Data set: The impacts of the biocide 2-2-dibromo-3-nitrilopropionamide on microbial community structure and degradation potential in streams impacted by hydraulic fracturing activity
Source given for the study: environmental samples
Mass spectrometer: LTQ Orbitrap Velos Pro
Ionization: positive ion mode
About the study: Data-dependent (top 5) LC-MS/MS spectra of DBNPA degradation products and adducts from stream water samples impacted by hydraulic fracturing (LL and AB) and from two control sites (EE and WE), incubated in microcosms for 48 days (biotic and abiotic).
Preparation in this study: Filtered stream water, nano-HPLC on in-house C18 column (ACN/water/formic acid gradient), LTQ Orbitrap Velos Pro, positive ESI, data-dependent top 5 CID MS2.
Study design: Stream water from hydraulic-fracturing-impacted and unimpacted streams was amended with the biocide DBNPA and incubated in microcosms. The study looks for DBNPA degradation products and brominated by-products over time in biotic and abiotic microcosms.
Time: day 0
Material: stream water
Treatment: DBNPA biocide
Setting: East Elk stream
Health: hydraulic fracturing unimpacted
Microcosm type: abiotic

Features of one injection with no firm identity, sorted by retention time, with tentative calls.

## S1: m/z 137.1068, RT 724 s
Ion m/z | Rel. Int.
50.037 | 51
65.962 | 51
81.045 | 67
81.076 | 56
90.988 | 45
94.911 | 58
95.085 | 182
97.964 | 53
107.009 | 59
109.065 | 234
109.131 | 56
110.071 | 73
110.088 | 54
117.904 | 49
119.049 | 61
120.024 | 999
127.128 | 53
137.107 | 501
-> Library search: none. No formula scored well. Low-mass fragments fit 95.085 C7H11+, 81.045 C4H5N2+.

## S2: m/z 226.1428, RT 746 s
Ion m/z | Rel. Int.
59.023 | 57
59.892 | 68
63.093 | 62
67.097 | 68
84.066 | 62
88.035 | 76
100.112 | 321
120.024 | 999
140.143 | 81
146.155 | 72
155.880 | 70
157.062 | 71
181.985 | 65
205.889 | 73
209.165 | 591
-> Best ion formula, uncertain: C12H20NO3+. Another ion of the same compound would help confirm this. Much of the strong signal is not assigned to this ion.

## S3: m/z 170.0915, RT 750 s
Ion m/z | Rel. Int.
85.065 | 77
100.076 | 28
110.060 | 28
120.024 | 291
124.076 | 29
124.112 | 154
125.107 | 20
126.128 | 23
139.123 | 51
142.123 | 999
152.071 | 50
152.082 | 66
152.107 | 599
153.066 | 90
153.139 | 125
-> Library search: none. No formula scored well.

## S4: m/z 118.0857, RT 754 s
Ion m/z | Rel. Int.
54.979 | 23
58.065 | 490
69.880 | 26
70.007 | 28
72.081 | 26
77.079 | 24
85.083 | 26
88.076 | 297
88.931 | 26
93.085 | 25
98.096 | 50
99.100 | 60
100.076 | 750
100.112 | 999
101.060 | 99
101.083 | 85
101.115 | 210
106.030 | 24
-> Best ion formula, uncertain: C5H12NO2+. Another ion of the same compound would help confirm this. (p = 0.65).
Peak assignments: 101.060 C5H9O2+ loss of NH3

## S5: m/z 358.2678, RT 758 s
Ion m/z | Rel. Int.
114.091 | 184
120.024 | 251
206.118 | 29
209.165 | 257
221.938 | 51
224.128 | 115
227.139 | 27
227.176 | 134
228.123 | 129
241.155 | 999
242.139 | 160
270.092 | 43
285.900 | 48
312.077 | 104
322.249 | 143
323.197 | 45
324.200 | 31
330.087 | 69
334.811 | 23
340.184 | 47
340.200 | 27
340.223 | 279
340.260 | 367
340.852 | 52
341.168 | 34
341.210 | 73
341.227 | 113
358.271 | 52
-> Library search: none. Candidate ion formulas, none certain: C18H36N3O4+ (score 0.67, explains 52%). If right, neutral C18H35N3O4, [M+H]+. Under C18H36N3O4+: peaks explained: 340.260 C18H34N3O3+, 322.249 C18H32N3O2+, 242.139 C12H20NO4+, 241.155 C12H21N2O3+, 228.123 C11H18NO4+, 227.176 C12H23N2O2+, 209.165 C12H21N2O+, 114.091 C6H12NO+.

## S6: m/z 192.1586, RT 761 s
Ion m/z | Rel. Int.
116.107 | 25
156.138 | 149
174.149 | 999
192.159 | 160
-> [M+H]+ of C9H21NO3; a weak lead is Triisopropanolamine, CC(O)CN(CC(C)O)CC(C)O or something close to it. (p = 0.61).
Peak assignments: 156.138 C9H18NO+ loss of 2 H2O; 174.149 C9H20NO2+ loss of H2O; 192.159 C9H22NO3+ precursor
Candidates for C9H21NO3 [M+H]+, with the chance of each: Triisopropanolamine, CC(O)CN(CC(C)O)CC(C)O (0.26); other (0.74)

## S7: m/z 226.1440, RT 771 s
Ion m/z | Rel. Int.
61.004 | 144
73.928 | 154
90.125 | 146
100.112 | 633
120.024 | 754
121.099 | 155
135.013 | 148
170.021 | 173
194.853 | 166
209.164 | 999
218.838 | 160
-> Best ion formula, uncertain: C12H20NO3+. Another ion of the same compound would help confirm this. Much of the strong signal is not assigned to this ion.

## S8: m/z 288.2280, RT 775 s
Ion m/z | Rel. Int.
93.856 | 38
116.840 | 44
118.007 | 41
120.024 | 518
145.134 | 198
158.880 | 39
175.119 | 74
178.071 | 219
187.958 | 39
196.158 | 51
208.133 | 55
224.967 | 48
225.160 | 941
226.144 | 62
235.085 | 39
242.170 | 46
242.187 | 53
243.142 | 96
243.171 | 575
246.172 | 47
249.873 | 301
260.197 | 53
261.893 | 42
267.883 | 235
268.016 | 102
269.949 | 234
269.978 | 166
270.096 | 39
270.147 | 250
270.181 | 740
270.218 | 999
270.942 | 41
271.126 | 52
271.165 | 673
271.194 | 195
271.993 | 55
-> Best ion formula, uncertain: C14H30N3O3+. Much of the strong signal is not assigned to this ion.

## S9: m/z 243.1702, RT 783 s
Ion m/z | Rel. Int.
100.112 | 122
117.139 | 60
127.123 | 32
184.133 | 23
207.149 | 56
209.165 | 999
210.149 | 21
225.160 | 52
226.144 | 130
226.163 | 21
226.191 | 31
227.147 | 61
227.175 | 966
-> Best ion formula, uncertain: C12H23N2O3+.

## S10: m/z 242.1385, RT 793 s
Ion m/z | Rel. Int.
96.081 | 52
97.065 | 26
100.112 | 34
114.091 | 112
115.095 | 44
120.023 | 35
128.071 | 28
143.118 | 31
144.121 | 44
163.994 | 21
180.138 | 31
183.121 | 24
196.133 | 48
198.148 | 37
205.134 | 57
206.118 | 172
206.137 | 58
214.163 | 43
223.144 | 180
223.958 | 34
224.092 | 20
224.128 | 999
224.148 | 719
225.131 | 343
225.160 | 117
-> Ion C12H20NO4+, likely [M+H]+ of C12H19NO4; structure open. Much of the strong signal is not assigned to this ion.

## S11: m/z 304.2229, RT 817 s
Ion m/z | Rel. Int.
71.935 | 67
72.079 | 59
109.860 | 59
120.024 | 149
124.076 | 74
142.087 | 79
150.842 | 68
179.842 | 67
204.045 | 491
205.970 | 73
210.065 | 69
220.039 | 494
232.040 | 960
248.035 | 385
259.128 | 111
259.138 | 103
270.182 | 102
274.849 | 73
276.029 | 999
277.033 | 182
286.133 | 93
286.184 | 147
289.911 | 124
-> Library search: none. No formula scored well. Low-mass fragments fit 142.087 C7H12NO2+.

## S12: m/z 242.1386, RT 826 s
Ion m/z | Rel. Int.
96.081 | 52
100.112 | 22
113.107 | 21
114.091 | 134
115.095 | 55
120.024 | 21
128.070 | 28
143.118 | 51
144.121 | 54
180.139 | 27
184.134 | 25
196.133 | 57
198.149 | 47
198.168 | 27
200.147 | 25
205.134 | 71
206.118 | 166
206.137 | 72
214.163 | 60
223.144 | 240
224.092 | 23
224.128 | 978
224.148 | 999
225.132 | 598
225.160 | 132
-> Ion C12H20NO4+, likely [M+H]+ of C12H19NO4; structure open. Much of the strong signal is not assigned to this ion.

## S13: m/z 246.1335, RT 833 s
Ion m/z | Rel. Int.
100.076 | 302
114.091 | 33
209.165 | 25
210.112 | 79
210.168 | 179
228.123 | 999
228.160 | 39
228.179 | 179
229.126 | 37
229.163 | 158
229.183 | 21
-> Ion C11H20NO5+, likely [M+H]+ of C11H19NO5; structure open. (p = 0.87).
Peak assignments: 100.076 C5H10NO+; 210.112 C11H16NO3+ loss of 2 H2O; 228.123 C11H18NO4+ loss of H2O

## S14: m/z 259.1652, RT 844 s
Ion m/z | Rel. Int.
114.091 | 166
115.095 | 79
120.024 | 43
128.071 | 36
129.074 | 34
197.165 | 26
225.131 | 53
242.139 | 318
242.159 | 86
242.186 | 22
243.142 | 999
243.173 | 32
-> The ion is C12H23N2O4+. A better scan would help confirm this. Much of the strong signal is not assigned to this ion.

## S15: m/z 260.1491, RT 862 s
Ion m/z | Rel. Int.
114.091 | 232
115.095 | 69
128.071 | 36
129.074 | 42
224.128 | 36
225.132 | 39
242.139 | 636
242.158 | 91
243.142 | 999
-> Ion C12H22NO5+, likely [M+H]+ of C12H21NO5; structure open. Much of the strong signal is not assigned to this ion.

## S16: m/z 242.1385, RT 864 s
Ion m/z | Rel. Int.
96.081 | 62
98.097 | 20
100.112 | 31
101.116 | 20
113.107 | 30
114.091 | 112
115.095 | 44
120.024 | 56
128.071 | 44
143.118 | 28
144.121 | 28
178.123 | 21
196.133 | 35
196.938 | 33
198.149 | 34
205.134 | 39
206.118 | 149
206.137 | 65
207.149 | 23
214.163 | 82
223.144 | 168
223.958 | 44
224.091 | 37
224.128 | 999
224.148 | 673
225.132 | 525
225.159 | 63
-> Ion C12H20NO4+, likely [M+H]+ of C12H19NO4; structure open. Much of the strong signal is not assigned to this ion.
